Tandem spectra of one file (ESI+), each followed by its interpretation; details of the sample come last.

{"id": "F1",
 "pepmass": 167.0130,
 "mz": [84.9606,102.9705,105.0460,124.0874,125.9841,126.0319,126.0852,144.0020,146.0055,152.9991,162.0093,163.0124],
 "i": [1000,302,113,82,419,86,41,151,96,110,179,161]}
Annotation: Reads as inorganic or metal-containing ion. RT = 413 s

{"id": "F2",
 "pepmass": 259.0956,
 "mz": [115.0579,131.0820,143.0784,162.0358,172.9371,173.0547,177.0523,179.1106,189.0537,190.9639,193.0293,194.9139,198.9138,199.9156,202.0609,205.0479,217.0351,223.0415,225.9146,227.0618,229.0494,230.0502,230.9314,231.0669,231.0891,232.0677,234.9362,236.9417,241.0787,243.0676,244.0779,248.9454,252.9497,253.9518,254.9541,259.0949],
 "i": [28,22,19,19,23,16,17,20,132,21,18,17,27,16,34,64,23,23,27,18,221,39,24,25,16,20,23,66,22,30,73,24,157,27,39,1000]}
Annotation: Best ion formula, uncertain: C15H15O4+. RT = 416 s

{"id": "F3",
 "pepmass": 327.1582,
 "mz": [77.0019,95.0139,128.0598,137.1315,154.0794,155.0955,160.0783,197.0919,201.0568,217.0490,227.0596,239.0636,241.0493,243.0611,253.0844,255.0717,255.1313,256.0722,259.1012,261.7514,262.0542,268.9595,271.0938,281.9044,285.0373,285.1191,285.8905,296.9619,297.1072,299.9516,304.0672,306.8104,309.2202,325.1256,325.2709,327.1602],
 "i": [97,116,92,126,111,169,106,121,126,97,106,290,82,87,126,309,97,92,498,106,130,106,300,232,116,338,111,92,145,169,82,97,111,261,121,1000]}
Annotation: Best ion formula, uncertain: C20H23O4+. Much of the strong signal is not assigned to this ion. RT = 418 s

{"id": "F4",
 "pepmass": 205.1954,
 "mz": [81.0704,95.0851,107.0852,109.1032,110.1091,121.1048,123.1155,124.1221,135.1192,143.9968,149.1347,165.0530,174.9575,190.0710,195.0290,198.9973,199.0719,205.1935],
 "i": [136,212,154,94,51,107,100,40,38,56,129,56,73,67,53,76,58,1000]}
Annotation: Ion formula C15H25+; adduct and structure open. RT = 420 s

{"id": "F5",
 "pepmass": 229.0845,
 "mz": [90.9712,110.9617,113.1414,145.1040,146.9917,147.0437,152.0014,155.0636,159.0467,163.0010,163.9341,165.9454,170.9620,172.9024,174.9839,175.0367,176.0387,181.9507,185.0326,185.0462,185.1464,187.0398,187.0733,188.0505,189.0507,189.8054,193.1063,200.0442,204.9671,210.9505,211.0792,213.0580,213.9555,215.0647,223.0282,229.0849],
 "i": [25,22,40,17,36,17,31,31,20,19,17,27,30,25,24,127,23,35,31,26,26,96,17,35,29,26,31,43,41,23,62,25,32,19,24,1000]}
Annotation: Ion formula C14H13O3+; adduct and structure open. A better scan would help confirm this. RT = 426 s

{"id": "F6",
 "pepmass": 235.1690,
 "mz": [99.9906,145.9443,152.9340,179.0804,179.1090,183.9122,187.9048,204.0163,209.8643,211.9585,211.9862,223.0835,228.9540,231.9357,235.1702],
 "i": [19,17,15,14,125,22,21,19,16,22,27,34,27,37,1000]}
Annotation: Ion formula C15H23O2+; adduct and structure open. A better scan would help confirm this. RT = 431 s

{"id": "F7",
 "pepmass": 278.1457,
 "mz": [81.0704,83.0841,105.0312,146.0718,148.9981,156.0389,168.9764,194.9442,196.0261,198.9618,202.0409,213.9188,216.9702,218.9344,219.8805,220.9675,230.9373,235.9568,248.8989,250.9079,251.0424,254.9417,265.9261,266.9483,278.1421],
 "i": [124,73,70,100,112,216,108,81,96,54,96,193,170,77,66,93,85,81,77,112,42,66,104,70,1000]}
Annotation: No formula scored well. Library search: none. RT = 443 s

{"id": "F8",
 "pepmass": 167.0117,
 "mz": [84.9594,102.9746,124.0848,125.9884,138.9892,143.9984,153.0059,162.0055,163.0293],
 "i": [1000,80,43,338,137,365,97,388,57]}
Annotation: Likely calcium adduct ion: CaC5H7N2O2+. RT = 448 s

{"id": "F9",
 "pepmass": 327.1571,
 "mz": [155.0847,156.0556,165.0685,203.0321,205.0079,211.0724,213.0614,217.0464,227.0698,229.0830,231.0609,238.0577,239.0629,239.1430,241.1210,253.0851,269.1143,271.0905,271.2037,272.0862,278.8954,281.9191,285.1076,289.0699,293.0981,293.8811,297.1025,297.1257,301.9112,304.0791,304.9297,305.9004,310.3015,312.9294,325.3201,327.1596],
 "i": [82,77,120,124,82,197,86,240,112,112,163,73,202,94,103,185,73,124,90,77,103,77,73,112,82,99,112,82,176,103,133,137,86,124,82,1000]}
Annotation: Best ion formula, uncertain: C20H23O4+. A better scan would help confirm this. Much of the strong signal is not assigned to this ion. RT = 450 s

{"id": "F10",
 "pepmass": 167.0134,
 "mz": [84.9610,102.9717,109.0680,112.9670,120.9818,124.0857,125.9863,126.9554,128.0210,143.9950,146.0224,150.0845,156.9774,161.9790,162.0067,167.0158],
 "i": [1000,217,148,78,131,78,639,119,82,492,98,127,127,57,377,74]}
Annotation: Reads as inorganic or metal-containing ion. RT = 450 s

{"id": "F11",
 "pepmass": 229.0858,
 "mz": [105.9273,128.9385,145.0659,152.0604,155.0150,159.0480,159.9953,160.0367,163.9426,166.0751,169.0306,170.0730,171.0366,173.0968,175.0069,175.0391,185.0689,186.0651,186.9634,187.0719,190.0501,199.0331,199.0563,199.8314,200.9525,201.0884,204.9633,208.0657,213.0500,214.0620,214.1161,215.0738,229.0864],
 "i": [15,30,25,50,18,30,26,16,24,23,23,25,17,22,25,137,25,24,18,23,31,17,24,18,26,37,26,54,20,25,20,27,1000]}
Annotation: Ion formula C14H13O3+; adduct and structure open. RT = 457 s

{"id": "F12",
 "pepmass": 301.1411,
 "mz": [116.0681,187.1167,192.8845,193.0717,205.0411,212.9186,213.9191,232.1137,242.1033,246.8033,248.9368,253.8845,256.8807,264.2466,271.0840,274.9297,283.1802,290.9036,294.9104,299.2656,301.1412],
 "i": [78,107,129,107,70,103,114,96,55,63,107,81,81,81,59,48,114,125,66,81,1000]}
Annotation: Ion formula C16H22NaO4+; adduct and structure open. Another ion of the same compound would help confirm this. RT = 467 s

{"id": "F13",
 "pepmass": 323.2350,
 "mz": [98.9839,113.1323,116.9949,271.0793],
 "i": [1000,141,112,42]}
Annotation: [M+H]+ of C16H35O4P; best candidate, uncertain: Bis(2-ethylhexyl) phosphate, CCCCC(CC)COP(=O)(O)OCC(CC)CCCC. Likely class: Organic phosphoric acids and derivatives. RT = 468 s.
Peak formulas, by exact mass: 113.1323: C8H17+ | 98.9839: H4O4P+
Possible structures for C16H35O4P [M+H]+ (probability): Bis(2-ethylhexyl) phosphate, CCCCC(CC)COP(=O)(O)OCC(CC)CCCC: 62% | something else: 38%

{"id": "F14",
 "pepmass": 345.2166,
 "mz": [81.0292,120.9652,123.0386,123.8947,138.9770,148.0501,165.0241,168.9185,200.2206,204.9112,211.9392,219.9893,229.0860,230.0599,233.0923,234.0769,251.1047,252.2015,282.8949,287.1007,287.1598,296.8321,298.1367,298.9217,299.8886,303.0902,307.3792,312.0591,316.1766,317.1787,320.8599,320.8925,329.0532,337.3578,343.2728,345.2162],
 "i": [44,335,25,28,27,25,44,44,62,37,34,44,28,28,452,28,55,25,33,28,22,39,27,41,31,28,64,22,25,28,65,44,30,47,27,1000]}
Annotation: [M+Na]+ of C16H35O4P; best candidate, uncertain: Bis(2-ethylhexyl) phosphate, CCCCC(CC)COP(=O)(O)OCC(CC)CCCC. RT = 468 s

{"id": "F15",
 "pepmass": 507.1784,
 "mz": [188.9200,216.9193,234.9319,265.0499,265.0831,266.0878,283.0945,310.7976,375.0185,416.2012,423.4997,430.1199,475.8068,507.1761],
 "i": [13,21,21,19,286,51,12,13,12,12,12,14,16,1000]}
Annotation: Best ion formula, uncertain: C30H28NaO6+. A better scan would help confirm this. RT = 469 s.
Peak formulas, by exact mass: 507.1761: precursor | 265.0831: C15H14NaO3+ | 265.0499: C16H9O4+

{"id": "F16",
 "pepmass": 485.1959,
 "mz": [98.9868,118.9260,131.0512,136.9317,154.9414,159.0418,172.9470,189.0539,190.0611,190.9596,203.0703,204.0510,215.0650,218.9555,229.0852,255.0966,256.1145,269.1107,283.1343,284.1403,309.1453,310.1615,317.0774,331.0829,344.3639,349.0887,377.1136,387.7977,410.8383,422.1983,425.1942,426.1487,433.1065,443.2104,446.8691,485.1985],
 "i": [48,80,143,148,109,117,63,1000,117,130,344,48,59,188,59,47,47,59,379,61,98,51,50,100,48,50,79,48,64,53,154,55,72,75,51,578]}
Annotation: Ion C30H29O6+, likely [M+H]+ of C30H28O6; structure open. Likely class: Coumarins and derivatives. A better scan would help confirm this. RT = 469 s.
Peak formulas, by exact mass: 485.1985: precursor | 309.1453: C20H21O3+ (loss of C10H8O3) | 283.1343: C18H19O3+ | 229.0852: C14H13O3+ | 203.0703: C12H11O3+ | 189.0539: C11H9O3+

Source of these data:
Species: Citrus sinensis
Acquired on: maXis 4G
Preparation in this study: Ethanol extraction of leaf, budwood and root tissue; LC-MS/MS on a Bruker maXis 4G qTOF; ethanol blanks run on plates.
Run details: genotype: rootstock Sour Orange; health: Sick; strain: Parson Brown scion; extract: ethanol; disease rating: 3.5; setting: orchard grove; material: Budwood
Study: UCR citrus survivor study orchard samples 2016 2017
